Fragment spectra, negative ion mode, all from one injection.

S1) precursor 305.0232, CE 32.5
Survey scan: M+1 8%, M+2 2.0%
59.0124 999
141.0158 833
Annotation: Probably not a sample metabolite as such: salt cluster ion, C8H12O8Na3-. (p = 0.96). Elutes at 0.4 min.

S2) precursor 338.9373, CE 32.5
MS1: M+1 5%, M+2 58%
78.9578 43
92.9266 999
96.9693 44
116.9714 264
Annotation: Likely inorganic or metal-containing ion. This scan alone may not settle the call. (p = 0.78). Elutes at 0.4 min.

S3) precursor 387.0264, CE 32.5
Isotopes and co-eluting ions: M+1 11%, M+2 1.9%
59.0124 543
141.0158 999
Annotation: Probably not a sample metabolite as such: salt cluster ion, C10H15O10Na4-. (p = 0.86). Elutes at 0.4 min.

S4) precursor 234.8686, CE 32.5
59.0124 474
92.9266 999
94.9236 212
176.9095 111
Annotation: Likely inorganic or metal-containing ion. (p = 0.80). Elutes at 0.4 min.

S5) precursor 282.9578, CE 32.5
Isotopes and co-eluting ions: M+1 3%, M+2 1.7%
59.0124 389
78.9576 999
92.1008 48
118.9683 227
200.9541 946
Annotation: Likely inorganic or metal-containing ion. (p = 0.80). Elutes at 0.4 min.

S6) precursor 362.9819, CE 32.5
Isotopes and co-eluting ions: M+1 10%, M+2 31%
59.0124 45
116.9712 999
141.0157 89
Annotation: Probably not a sample metabolite as such: salt cluster ion, C8H12O8ClNa4-. (p = 0.97). Elutes at 0.4 min.

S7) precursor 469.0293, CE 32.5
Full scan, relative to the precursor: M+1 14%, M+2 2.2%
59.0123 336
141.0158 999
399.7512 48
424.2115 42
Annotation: Probably not a sample metabolite as such: salt cluster ion, C12H18O12Na5-. This scan alone may not settle the call. (p = 0.90). Elutes at 0.4 min.

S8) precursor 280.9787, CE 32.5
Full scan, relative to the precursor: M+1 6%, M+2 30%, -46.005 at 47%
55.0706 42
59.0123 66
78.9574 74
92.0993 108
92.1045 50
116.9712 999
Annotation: Likely inorganic or metal-containing ion. (p = 0.80). Elutes at 0.4 min.

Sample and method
Sample origin: Homo sapiens
Mass spectrometer: Thermo Q Exactive Orbitrap
Extract: methanol
Strain: A375
Material: melanoma cells
Method: negative ion mode, C18 reversed phase
Sample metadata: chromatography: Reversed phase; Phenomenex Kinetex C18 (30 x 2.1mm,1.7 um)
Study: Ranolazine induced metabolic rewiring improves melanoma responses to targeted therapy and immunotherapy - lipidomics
